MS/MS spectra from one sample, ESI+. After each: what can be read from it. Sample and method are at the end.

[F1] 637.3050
[637.3041:100.0] "C33H51O8P2+ precursor"
[337.0235:63.4]
[393.0856:42.4] "C15H23O8P2+"
[581.2423:26.8] "C29H43O8P2+"
[147.1167:23.4] "C11H15+"
[525.1793:16.1] "C25H35O8P2+"
[239.0462:11.9] "C11H12O4P+"
[582.2455:8.9]
[469.1151:6.9] "C21H27O8P2+"
[338.0263:6.1]
[394.0895:5.6]
[83.0488:4.6] "C5H7O+"
[295.1098:3.9]
[526.1829:3.9]
Assignment: C33H51O8P2+; most likely C33H50O8P2 as [M+H]+. No structure assigned. Class: Organic phosphoric acids and derivatives. Retention 15.6 min.
Chance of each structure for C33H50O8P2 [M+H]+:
- 0.48 CC(C)(C)c1ccc(OP2(=O)OCC3(CO2)COP(=O)(Oc2ccc(C(C)(C)C)cc2C(C)(C)C)OC3)c(C(C)(C)C)c1
- 0.52 other

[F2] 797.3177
[797.3178:100.0] "C36H54NaO18+ precursor"
[367.1347:21.1] "C16H24NaO8+"
[453.1735:20.1]
[281.0995:17.5]
[539.2109:11.3]
[195.0621:5.5] "C8H12NaO4+"
[625.2467:4.6]
Assignment: C36H54NaO18+; most likely C36H54O18 as [M+Na]+. No structure assigned. Retention 12.5 min.
Chance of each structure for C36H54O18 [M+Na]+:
- 0.18 CC1CC(=O)OC(C)CC(=O)OC(C)CC(=O)OC(C)CC(=O)OC(C)CC(=O)OC(C)CC(=O)OC(C)CC(=O)OC(C)CC(=O)OC(C)CC(=O)O1 (in silico)
- 0.82 other

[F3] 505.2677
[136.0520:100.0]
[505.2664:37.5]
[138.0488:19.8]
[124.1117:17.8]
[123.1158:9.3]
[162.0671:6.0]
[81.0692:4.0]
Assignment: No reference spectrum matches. No confident formula. Small ions: 124.1117 C8H14N+, 123.1158 C9H15+. Retention 14.8 min.

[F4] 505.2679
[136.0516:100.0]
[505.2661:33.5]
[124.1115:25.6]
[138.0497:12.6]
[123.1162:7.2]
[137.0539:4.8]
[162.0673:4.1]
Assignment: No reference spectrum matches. No confident formula. Small ions: 124.1115 C8H14N+, 123.1162 C9H15+. Retention 14.8 min.

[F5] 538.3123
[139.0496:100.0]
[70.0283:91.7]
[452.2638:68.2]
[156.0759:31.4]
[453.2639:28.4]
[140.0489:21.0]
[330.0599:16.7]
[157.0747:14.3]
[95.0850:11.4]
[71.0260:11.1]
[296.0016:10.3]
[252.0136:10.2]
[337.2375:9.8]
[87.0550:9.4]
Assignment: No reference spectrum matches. No confident formula. Small ions: 156.0759 C6H10N3O2+, 139.0496 C6H7N2O2+, 95.0850 C7H11+, 87.0550 C3H7N2O+, 70.0283 C3H4NO+. Retention 10.8 min.

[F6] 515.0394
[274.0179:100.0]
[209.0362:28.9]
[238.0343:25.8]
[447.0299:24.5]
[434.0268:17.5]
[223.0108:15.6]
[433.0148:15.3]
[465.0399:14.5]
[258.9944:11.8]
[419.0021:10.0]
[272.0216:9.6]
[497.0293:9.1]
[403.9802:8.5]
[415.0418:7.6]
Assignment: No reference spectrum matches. Candidate ion formulas, none certain: C16H14F3N2O14+, score 0.10. Retention 10.7 min.

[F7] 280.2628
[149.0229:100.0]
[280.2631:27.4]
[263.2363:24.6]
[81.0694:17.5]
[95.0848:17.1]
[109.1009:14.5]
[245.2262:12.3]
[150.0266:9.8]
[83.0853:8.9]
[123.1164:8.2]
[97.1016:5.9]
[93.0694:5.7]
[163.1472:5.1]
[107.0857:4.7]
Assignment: Composition C18H34NO+; not identified further. Retention 13.8 min.

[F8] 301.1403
[301.1409:100.0] "C16H22NaO4+ precursor"
[133.1009:19.1] "C10H13+"
[211.2050:18.1]
[285.2413:12.5]
[109.1005:11.2] "C8H13+"
[95.0847:8.9] "C7H11+"
[173.1333:7.3]
[81.0692:4.8] "C6H9+"
Assignment: Tentative composition C16H22NaO4+. Retention 13.0 min.
Chance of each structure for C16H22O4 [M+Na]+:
- 0.17 Dibutyl phthalate, CCCCOC(=O)c1ccccc1C(=O)OCCCC
- 0.83 other

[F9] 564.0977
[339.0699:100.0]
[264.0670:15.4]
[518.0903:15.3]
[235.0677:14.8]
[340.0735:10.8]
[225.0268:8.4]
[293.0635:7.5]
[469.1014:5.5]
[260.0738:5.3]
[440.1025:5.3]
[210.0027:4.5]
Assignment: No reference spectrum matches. Candidate ion formulas, none certain: C16H28N3O15P2+, score 0.26. Neutral losses: CH2O2 to 518.0903. Retention 10.4 min.

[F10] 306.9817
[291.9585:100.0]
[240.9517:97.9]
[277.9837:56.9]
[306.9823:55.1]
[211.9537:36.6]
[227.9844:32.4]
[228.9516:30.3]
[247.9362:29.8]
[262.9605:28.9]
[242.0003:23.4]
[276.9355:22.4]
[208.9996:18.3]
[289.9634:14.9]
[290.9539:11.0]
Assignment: Reads as inorganic or metal-containing ion. Retention 10.6 min.

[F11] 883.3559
[883.3564:100.0] "C40H60NaO20+ precursor"
[367.1356:12.7]
[453.1721:9.9]
[539.2104:9.1]
[281.0992:8.2] "C12H18NaO6+"
[625.2489:5.4]
[711.2836:3.4]
[454.1762:3.2]
[797.3184:2.5]
[368.1385:2.3]
[540.2131:2.2]
Assignment: Tentative composition C40H60NaO20+. Retention 12.9 min.

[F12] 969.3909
[969.3927:100.0] "C44H66NaO22+ precursor"
[453.1727:6.6]
[539.2100:6.0]
[625.2493:5.1]
[367.1359:4.9]
[281.0988:4.3] "C12H18NaO6+"
[711.2867:2.8]
[797.3203:1.9]
[883.3556:1.6]
[155.0690:1.2] "C8H11O3+"
Assignment: C44H66NaO22+; most likely C44H66O22 as [M+Na]+. No structure assigned. Retention 13.4 min.
Chance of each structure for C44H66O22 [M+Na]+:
- 0.18 CC1CC(=O)OC(C)CC(=O)OC(C)CC(=O)OC(C)CC(=O)OC(C)CC(=O)OC(C)CC(=O)OC(C)CC(=O)OC(C)CC(=O)OC(C)CC(=O)OC(C)CC(=O)OC(C)CC(=O)O1 (in silico)
- 0.82 other

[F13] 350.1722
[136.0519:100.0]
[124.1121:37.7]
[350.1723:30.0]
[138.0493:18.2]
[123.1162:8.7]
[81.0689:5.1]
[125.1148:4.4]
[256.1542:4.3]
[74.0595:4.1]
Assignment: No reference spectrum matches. No confident formula. Small ions: 124.1121 C8H14N+, 123.1162 C9H15+, 81.0689 C6H9+. Retention 11.4 min.

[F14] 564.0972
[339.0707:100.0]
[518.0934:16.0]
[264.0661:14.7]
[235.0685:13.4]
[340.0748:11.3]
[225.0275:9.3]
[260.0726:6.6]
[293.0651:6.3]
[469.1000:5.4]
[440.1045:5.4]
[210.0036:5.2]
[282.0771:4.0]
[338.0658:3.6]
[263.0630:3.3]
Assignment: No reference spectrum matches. Candidate ion formulas, none certain: C16H28N3O15P2+, score 0.33. Neutral losses: CH2O2 to 518.0934. Retention 10.4 min.

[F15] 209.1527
[209.1533:100.0] "C13H21O2+ precursor"
[179.1059:17.6] "C11H15O2+"
[194.1304:17.5] "C12H18O2+•"
[121.1005:9.0] "C9H13+"
[107.0853:4.8] "C8H11+"
Assignment: C13H21O2+; most likely C13H20O2 as [M+H]+. No structure assigned. Class: Pyrans. Retention 10.1 min.

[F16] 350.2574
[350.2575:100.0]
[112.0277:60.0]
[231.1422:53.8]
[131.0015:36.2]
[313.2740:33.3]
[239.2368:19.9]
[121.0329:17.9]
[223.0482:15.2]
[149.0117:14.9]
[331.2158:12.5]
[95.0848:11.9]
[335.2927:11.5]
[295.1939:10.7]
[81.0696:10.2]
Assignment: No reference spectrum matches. No confident formula. Small ions: 95.0848 C7H11+, 81.0696 C6H9+. Retention 14.4 min.

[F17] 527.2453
[527.2449:100.0] "C24H40NaO11+ precursor"
[299.1092:21.9] "C12H20NaO7+"
[213.0729:15.4] "C8H14NaO5+"
[195.0627:13.2] "C8H12NaO4+"
[337.1605:13.2] "C16H26NaO6+"
[251.1241:10.7] "C12H20NaO4+"
Assignment: C24H40NaO11+; most likely C24H40O11 as [M+Na]+. No structure assigned. Retention 10.2 min.

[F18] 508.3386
[353.3048:100.0] "C22H41O3+"
[354.3069:18.6]
[83.0858:11.3] "C6H11+"
[95.0852:10.0] "C7H11+"
[508.3383:9.7] "C25H51NO7P+ precursor"
[97.1005:8.8] "C7H13+"
[156.0414:8.3] "C3H11NO4P+"
[109.1003:5.8] "C8H13+"
[81.0692:5.5] "C6H9+"
[256.2632:4.9] "C16H34NO+"
[135.1159:4.3] "C10H15+"
Assignment: Tentative composition C25H51NO7P+. Retention 12.6 min.

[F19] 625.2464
[625.2453:100.0] "C28H42NaO14+ precursor"
[281.0986:60.2] "C12H18NaO6+"
[367.1362:45.0]
[195.0624:24.5] "C8H12NaO4+"
[453.1733:14.9]
[368.1382:7.5]
[539.2114:7.1]
[282.1028:5.7]
[623.0280:3.7]
[454.1742:3.3]
[196.0660:1.9]
[401.0629:1.8]
Assignment: [M+Na]+ of C28H42O14; best candidate, uncertain: CC1CC(=O)OC(C)CC(=O)OC(C)CC(=O)OC(C)CC(=O)OC(C)CC(=O)OC(C)CC(=O)OC(C)CC(=O)O1. Class: Carboxylic acids and derivatives. Retention 11.1 min.
Chance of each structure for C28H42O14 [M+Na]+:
- 0.59 CC1CC(=O)OC(C)CC(=O)OC(C)CC(=O)OC(C)CC(=O)OC(C)CC(=O)OC(C)CC(=O)OC(C)CC(=O)O1
- 0.06 CCC1OC(=O)C(CC)OC(=O)C(CC)OC(=O)C(CC)OC(=O)C(CC)OC(=O)C(CC)OC(=O)C(CC)OC1=O
- 0.35 other

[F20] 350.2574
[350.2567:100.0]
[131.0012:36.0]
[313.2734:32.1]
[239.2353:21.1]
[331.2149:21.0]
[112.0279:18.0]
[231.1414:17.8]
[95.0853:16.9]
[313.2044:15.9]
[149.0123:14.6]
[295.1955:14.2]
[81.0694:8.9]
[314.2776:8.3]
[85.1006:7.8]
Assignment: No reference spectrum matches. No confident formula. Small ions: 95.0853 C7H11+, 85.1006 C6H13+, 81.0694 C6H9+. Retention 14.8 min.

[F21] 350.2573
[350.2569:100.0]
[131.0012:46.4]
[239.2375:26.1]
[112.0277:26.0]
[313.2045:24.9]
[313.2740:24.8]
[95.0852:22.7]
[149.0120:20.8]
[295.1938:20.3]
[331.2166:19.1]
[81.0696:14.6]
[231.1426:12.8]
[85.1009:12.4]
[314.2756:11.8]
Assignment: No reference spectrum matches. No confident formula. Small ions: 95.0852 C7H11+, 85.1009 C6H13+, 81.0696 C6H9+. Retention 14.7 min.

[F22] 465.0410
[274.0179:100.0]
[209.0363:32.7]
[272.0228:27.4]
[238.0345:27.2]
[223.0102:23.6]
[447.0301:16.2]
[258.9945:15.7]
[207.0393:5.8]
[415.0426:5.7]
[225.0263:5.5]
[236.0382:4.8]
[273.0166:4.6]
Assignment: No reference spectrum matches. Candidate ion formulas, none certain: C19H17N2O8S2+, score 0.24. Neutral losses: H2O to 447.0301. Retention 10.7 min.

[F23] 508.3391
[508.3389:100.0] "C25H51NO7P+ precursor"
[353.3049:69.2] "C22H41O3+"
[490.3281:16.1] "C25H49NO6P+"
[354.3082:15.1]
[76.0752:9.7] "C3H10NO+"
[295.3096:5.3]
[83.0846:4.8] "C6H11+"
Assignment: C25H51NO7P+; most likely C25H50NO7P as [M+H]+. No structure assigned. Class: Glycerophospholipids. Retention 12.8 min.
Chance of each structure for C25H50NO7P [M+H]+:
- 0.15 CCCCCCCCCC=CCCCCCCCC(=O)OCC(O)COP(=O)(O)OCCNC (in silico)
- 0.04 CCCCCCC1CC1CCCCCCCCCC(=O)OCC(O)COP(=O)(O)OCCNC (in silico)
- 0.81 other

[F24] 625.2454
[625.2453:100.0] "C28H42NaO14+ precursor"
[281.0991:67.4] "C12H18NaO6+"
[367.1359:47.0]
[195.0620:24.7] "C8H12NaO4+"
[453.1725:18.9]
[282.1023:7.8]
[368.1396:7.5]
[539.2098:7.0]
[623.0326:3.6]
[454.1761:3.5]
[401.0654:1.9]
[196.0663:1.4]
Assignment: [M+Na]+ of C28H42O14; best candidate, uncertain: CC1CC(=O)OC(C)CC(=O)OC(C)CC(=O)OC(C)CC(=O)OC(C)CC(=O)OC(C)CC(=O)OC(C)CC(=O)O1. Class: Carboxylic acids and derivatives. Retention 11.1 min.
Chance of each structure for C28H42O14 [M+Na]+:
- 0.59 CC1CC(=O)OC(C)CC(=O)OC(C)CC(=O)OC(C)CC(=O)OC(C)CC(=O)OC(C)CC(=O)OC(C)CC(=O)O1
- 0.06 CCC1OC(=O)C(CC)OC(=O)C(CC)OC(=O)C(CC)OC(=O)C(CC)OC(=O)C(CC)OC(=O)C(CC)OC1=O
- 0.35 other

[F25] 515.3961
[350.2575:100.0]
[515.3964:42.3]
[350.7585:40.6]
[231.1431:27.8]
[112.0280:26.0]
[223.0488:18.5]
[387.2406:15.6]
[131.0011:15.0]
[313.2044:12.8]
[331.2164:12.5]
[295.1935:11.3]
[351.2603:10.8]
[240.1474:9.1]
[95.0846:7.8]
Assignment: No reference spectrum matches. No confident formula. Small ions: 95.0846 C7H11+. Retention 14.6 min.

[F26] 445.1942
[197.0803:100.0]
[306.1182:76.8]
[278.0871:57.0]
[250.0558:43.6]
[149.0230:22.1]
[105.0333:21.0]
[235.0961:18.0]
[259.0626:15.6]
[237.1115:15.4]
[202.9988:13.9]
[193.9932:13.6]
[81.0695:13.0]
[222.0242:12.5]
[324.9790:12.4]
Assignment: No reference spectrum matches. No confident formula. Small ions: 81.0695 C6H9+. Retention 12.6 min.

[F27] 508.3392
[508.3380:100.0] "C25H51NO7P+ precursor"
[353.3036:69.8] "C22H41O3+"
[490.3277:15.3] "C25H49NO6P+"
[354.3069:15.2]
[76.0753:8.2] "C3H10NO+"
[95.0849:5.5] "C7H11+"
[83.0851:5.2] "C6H11+"
[491.3308:4.9]
[97.1009:4.2] "C7H13+"
[230.0791:4.2]
[156.0403:3.4]
Assignment: C25H51NO7P+; most likely C25H50NO7P as [M+H]+. No structure assigned. Retention 12.8 min.
Chance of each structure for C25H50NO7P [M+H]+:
- 0.15 CCCCCCCCCC=CCCCCCCCC(=O)OCC(O)COP(=O)(O)OCCNC (in silico)
- 0.04 CCCCCCC1CC1CCCCCCCCCC(=O)OCC(O)COP(=O)(O)OCCNC (in silico)
- 0.81 other

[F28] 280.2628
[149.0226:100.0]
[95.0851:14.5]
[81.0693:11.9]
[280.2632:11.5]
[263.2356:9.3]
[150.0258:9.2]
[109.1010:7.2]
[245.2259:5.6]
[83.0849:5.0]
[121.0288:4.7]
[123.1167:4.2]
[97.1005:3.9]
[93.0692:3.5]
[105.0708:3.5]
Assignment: Tentative composition C18H34NO+. Much of the strong signal is not assigned to this ion. Retention 13.7 min.

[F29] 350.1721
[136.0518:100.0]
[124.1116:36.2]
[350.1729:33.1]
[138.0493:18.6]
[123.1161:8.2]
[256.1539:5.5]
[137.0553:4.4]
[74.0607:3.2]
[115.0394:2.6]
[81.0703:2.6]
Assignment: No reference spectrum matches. No confident formula. Small ions: 124.1116 C8H14N+, 123.1161 C9H15+. Retention 11.5 min.

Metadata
Source: Burkholderia cenocepacia
Acquired on: impact II
Preparation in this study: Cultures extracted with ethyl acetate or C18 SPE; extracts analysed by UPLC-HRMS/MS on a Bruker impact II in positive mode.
Genotype: wild type
Extract: ethyl acetate
Method: positive mode, impact II
Strain: J2315
Medium: M9 minimal medium
Project: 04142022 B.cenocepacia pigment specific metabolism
